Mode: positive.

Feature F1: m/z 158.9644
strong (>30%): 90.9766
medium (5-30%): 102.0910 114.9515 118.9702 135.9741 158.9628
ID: Likely inorganic or metal-containing ion. A better scan would help confirm this. tR 14.6 min.

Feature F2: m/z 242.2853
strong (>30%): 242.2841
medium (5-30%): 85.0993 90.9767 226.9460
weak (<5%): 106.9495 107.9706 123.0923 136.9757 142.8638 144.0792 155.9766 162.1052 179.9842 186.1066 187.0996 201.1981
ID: Ion formula probably C16H36N+. tR 14.6 min.

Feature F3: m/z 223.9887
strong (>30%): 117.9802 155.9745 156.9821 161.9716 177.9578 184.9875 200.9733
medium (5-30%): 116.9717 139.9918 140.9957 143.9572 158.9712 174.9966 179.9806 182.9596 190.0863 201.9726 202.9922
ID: Likely inorganic or metal-containing ion. tR 14.6 min.

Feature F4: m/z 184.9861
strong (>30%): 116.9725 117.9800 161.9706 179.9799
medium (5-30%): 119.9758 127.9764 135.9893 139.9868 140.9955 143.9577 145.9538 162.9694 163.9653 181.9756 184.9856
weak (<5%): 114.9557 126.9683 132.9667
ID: Likely inorganic or metal-containing ion. tR 14.7 min.

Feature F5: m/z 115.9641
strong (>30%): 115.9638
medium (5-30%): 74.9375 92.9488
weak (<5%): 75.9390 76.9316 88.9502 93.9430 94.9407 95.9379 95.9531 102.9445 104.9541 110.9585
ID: Likely inorganic or metal-containing ion. tR 14.7 min.

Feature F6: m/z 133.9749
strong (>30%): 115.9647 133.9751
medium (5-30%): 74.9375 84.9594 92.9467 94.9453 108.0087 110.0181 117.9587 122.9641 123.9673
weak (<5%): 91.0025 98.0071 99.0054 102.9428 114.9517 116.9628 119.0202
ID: Likely inorganic or metal-containing ion. tR 14.7 min.

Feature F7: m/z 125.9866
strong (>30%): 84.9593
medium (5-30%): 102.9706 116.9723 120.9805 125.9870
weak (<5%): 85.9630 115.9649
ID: Probably not a sample metabolite as such: calcium adduct ion, CaC3H4NO2+. tR 14.7 min.

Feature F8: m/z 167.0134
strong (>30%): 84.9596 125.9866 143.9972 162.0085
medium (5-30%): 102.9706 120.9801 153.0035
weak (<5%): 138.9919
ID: Likely inorganic or metal-containing ion. tR 14.7 min.

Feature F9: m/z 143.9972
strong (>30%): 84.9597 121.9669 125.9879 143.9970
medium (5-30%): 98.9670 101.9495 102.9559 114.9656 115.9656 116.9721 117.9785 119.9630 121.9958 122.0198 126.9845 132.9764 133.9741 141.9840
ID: Likely inorganic or metal-containing ion. A better scan would help confirm this. tR 14.7 min.

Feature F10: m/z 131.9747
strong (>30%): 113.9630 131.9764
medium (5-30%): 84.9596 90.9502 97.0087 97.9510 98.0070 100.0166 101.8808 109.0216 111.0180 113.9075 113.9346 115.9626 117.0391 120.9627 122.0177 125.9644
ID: Probably not a sample metabolite as such: iron adduct ion, FeC2H6NO2+. A better scan would help confirm this. tR 14.7 min.

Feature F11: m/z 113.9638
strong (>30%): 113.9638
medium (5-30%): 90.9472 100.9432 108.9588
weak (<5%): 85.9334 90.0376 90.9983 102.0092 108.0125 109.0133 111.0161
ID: Likely inorganic or metal-containing ion. tR 14.8 min.

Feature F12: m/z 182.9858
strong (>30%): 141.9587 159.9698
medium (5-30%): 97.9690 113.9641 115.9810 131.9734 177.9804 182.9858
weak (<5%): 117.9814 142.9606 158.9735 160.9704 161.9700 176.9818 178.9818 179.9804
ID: Likely inorganic or metal-containing ion. tR 14.8 min.

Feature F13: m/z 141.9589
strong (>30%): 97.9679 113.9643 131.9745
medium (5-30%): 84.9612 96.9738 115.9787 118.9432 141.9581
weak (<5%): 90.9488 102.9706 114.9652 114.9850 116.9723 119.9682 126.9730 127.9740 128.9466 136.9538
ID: Likely inorganic or metal-containing ion. tR 14.8 min.

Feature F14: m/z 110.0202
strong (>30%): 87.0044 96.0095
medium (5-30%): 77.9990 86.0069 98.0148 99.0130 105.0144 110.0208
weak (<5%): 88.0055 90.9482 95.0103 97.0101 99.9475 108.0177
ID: Probably not a sample metabolite as such: magnesium adduct ion, MgC2H7O2Na+. A better scan would help confirm this. tR 14.8 min.

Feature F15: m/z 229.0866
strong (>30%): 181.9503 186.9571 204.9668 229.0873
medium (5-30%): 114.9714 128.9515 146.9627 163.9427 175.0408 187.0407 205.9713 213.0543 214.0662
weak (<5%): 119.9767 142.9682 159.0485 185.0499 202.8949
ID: Likely formula C14H12O3 ([M+H]+, ion C14H13O3+). Much of the strong signal is not assigned to this ion. tR 14.8 min.

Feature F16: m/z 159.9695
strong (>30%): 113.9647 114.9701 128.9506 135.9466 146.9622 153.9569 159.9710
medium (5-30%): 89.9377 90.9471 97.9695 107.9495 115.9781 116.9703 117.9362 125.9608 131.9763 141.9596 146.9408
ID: Likely inorganic or metal-containing ion. tR 14.9 min.

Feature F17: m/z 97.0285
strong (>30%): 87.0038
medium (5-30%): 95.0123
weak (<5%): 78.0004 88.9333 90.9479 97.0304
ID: Ion formula probably C5H5O2+. A better scan would help confirm this. Much of the strong signal is not assigned to this ion. tR 14.9 min.

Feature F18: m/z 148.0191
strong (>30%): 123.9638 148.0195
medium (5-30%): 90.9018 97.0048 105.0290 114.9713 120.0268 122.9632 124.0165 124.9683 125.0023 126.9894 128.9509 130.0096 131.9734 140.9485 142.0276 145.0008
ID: Likely inorganic or metal-containing ion. A better scan would help confirm this. tR 14.9 min.

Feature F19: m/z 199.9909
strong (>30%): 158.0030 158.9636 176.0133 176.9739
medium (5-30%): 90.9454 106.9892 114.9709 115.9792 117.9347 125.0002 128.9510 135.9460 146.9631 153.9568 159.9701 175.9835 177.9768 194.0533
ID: Likely inorganic or metal-containing ion. tR 14.9 min.

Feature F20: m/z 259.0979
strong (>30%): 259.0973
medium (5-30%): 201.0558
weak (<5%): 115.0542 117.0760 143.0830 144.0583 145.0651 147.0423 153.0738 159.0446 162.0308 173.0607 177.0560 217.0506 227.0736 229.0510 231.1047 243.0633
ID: Ion formula C15H15O4+; adduct and structure open. A better scan would help confirm this. tR 15.0 min.

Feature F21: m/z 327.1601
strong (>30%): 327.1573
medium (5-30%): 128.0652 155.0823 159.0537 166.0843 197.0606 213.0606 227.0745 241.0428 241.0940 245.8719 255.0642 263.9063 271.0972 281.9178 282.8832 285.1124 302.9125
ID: Ion formula probably C20H23O4+. tR 15.0 min.

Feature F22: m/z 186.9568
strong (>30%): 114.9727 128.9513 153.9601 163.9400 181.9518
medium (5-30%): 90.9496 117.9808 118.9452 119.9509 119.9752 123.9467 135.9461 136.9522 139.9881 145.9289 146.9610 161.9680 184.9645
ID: Likely inorganic or metal-containing ion. tR 15.0 min.

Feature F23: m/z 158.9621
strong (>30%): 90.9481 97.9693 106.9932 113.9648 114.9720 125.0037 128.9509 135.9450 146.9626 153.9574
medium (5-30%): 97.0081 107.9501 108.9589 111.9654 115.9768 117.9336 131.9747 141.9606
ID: Likely inorganic or metal-containing ion. tR 15.0 min.

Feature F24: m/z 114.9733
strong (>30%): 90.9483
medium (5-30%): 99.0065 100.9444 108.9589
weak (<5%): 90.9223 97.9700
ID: Likely inorganic or metal-containing ion. tR 15.0 min.

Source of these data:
Sample origin: Citrus sinensis
Mass spectrometer: maXis 4G
Preparation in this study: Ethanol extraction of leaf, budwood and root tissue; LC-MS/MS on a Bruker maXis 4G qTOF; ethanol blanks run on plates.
Genotype: rootstock Swingle
Setting: orchard grove
Extract: ethanol
Disease rating: 1
Strain: Hamlin scion
Material: Leaf
Study: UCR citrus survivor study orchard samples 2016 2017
